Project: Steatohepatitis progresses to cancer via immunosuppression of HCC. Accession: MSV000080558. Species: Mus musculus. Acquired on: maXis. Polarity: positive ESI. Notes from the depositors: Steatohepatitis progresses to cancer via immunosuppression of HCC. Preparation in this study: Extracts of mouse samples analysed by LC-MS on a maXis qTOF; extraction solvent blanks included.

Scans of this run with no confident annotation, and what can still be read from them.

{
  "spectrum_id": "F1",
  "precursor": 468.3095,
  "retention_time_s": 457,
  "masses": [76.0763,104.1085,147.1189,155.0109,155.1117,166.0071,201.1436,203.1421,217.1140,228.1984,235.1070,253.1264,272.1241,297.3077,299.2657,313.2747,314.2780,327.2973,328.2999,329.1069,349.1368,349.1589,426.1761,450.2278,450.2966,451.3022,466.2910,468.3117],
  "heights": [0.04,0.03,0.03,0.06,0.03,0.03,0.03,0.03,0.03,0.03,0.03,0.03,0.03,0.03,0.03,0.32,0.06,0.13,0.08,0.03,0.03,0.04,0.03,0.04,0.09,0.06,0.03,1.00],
  "label": ["C3H10NO+","C5H14NO+","C11H15+","C3H8O5P+","","","","C14H19O+","","C13H26NO2+","","","C9H23NO6P+","","","C19H37O3+","","","","","","","","","C22H45NO6P+ loss of H2O","","","precursor"]
}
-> Tentative composition C22H47NO7P+.

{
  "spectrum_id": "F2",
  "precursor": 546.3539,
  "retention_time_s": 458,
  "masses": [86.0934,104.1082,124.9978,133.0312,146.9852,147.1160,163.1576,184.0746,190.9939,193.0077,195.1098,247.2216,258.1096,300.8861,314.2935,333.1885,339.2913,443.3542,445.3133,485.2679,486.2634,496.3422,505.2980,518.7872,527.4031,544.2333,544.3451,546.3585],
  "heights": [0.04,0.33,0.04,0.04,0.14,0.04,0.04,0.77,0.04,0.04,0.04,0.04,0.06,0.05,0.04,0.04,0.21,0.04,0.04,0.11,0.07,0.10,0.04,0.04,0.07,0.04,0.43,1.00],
  "label": ["","C5H14NO+","","","C4H4O4P+","C11H15+","","","","","","","C8H21NO6P+","","","","C21H39O3+","","","","","C24H51NO7P+ loss of C4H2","","","","","","precursor"]
}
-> Tentatively the lipid LPC 20:3 (C28H52NO7P, [M+H]+).

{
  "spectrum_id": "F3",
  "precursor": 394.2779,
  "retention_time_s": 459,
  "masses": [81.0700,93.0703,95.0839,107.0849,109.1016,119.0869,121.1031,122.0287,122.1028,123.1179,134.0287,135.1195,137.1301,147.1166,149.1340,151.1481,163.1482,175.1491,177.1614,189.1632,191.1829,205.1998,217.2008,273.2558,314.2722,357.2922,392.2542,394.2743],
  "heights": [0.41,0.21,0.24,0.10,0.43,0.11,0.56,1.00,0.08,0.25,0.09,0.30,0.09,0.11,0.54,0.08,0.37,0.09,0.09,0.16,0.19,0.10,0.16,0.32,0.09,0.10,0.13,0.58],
  "label": ["C6H9+","C7H9+","","C8H11+","C8H13+","C9H11+","C9H13+","C3H8NO2S+","","C9H15+","C4H8NO2S+","","","C11H15+","C11H17+","C11H19+","C12H19+","C13H19+","","C14H21+","","","C13H29S+","C20H33+","","","","precursor"]
}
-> Ion C23H40NO2S+, likely [M+H]+ of C23H39NO2S; structure open. Likely class: Prenol lipids. This scan alone may not settle the call.
Candidates for C23H39NO2S [M+H]+, with the chance of each: S-geranylgeranyl-cysteine, CC(C)=CCCC(C)=CCCC(C)=CCCC(C)=CCSCC(N)C(=O)O (9%) | CC(C)=CCCC(C)=CCCC(C)=CCCC(C)=CCNC(CS)C(=O)O (5%) | other (86%)

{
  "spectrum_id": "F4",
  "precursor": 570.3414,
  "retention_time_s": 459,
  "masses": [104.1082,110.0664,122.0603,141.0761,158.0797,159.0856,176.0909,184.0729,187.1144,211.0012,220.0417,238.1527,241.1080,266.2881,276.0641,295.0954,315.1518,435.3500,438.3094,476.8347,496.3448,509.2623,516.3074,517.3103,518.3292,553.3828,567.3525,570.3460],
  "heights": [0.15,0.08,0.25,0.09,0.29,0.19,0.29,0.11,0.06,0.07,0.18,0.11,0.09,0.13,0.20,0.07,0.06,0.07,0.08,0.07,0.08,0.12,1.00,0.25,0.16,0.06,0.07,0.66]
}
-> Mass differences fit 3 H2O to 516.3074. Low-mass fragments fit 104.1082 C5H14NO+.

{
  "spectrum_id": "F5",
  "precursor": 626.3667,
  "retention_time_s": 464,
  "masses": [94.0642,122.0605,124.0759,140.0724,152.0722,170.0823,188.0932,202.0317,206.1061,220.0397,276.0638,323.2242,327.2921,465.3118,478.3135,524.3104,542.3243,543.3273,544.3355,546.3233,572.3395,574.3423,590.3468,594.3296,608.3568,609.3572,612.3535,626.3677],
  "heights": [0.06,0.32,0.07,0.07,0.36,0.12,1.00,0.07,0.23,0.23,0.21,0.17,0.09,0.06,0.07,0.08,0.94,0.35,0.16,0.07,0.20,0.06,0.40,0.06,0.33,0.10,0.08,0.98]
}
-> Formula candidates: C36H53NO6P+, score 0.16; C31H52N3O10+, score 0.10. Mass differences fit H2O to 608.3568, 2 H2O to 590.3468, 3 H2O to 572.3395.

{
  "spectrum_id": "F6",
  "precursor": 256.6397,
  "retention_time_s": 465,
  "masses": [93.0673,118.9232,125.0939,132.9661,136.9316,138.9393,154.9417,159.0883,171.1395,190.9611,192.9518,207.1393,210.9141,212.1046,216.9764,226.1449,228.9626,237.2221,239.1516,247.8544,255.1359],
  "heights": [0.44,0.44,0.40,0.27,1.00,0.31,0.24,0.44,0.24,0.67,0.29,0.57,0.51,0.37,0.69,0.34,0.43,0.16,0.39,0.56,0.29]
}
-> Reads as inorganic or metal-containing ion. This scan alone may not settle the call.

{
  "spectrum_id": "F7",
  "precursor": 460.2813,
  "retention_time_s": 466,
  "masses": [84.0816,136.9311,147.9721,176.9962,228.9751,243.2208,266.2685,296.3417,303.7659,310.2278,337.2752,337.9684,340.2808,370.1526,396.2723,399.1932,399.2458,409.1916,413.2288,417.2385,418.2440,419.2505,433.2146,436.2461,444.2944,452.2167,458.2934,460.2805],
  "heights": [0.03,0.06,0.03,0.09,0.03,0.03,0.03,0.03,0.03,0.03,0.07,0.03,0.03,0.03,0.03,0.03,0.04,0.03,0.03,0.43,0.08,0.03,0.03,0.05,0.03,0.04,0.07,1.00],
  "label": ["C5H10N+","","","","","","","","","","","","","","","","","","","C19H39NaO6P+ loss of C2H5N","","C19H41NaO6P+ loss of C2H3N","","","","","","precursor"]
}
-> Tentatively the lipid LPE O-16:1 (C21H44NO6P, [M+Na]+). This scan alone may not settle the call.

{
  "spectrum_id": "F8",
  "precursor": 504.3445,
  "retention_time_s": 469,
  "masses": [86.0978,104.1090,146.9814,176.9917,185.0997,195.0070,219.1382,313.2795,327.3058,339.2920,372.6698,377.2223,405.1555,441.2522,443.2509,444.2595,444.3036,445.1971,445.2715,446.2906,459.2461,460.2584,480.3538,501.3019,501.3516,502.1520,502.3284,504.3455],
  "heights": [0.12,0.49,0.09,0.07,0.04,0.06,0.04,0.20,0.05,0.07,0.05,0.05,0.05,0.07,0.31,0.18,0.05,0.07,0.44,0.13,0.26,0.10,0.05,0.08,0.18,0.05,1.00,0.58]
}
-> Ion formula C24H52NNaO6P+; adduct and structure open.

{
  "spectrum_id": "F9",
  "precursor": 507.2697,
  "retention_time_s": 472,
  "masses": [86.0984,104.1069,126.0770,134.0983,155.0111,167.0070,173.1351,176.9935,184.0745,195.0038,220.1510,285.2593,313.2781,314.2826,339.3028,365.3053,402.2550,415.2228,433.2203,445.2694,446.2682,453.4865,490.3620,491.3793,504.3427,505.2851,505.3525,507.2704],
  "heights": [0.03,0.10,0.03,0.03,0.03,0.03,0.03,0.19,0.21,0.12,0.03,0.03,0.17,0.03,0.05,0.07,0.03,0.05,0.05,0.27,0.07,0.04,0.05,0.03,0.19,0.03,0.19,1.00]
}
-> Low-mass fragments fit 104.1069 C5H14NO+, 86.0984 C5H12N+. Possible markers: 104.1069 (choline).

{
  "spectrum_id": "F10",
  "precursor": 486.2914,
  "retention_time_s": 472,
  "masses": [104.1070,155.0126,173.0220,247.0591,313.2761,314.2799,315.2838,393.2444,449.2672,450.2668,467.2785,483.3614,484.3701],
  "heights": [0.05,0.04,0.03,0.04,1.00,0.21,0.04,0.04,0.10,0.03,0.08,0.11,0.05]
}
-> Tentatively the lipid LPG 16:0 (C22H45O9P, [M+H]+). What was isolated is the M+1 isotope of that ion.

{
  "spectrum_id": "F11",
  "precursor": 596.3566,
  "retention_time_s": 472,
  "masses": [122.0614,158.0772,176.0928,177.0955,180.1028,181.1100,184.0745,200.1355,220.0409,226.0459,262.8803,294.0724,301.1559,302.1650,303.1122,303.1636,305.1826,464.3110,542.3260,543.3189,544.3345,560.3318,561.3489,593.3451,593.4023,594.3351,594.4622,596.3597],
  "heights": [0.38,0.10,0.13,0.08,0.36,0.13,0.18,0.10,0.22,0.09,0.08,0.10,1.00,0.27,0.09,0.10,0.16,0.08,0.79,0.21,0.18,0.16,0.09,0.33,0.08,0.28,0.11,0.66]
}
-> Mass differences fit 2 H2O to 560.3318, 3 H2O to 542.3260.

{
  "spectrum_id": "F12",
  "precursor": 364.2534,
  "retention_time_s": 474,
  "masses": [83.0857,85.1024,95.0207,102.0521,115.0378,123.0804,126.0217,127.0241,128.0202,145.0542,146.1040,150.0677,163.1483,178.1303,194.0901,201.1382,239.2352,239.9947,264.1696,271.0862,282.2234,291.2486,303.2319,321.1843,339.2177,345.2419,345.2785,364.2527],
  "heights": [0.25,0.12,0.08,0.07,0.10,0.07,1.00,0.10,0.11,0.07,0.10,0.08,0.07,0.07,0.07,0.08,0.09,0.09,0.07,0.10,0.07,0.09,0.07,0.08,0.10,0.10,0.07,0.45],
  "label": ["C6H11+","C6H13+","","","C5H7O3+","C8H11O+","C2H8NO3S+","","","","","","C12H19+","","","","C16H31O+","","","","C17H32NS+ loss of CH6O4","","","","","","","precursor"]
}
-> Likely Tau-C16:0, CCCCCCCCCCCCCCCC(=O)NCCS(=O)(=O)O or a close isomer (C18H37NO4S, [M+H]+). Likely class: Fatty Acyls.
Candidates for C18H37NO4S [M+H]+, with the chance of each: Tau-C16:0, CCCCCCCCCCCCCCCC(=O)NCCS(=O)(=O)O (45%) | 1-(hexadecanoylamino)ethanesulfonic acid, CCCCCCCCCCCCCCCC(=O)NC(C)S(=O)(=O)O (4%) | other (51%)

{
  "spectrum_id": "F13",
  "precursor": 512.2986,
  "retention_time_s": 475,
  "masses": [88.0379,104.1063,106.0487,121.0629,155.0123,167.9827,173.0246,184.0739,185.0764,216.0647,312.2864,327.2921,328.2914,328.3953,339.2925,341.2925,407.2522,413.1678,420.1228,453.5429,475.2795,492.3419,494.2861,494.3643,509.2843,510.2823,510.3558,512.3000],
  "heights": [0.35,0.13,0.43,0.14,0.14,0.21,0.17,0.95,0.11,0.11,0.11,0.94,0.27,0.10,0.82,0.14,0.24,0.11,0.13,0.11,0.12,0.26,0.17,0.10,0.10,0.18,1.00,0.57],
  "label": ["C3H6NO2+","C5H14NO+","C3H8NO3+","","","","","C5H15NO4P+","","","","C20H39O3+","","","C21H39O3+","","","","","","","","C23H45NO8P+ loss of H2O","","","","","precursor"]
}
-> Ion formula C23H47NO9P+; adduct and structure open. Likely class: Glycerophospholipids.

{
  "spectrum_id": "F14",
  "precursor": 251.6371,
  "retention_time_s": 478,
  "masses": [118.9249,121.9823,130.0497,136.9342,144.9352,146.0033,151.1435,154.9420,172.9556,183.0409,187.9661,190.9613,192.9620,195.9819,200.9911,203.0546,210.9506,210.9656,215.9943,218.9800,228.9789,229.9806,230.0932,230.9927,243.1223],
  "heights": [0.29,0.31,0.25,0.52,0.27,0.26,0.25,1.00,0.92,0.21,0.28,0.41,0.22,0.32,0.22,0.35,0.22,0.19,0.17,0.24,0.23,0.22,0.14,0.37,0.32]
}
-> Reads as inorganic or metal-containing ion. This scan alone may not settle the call.

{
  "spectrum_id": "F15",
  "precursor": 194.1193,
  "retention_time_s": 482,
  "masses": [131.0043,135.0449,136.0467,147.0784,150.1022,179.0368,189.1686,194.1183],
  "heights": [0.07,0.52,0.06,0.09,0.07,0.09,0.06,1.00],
  "label": ["","C8H7O2+ loss of C3H9N","","","","","","precursor"]
}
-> Tentative composition C11H16NO2+.
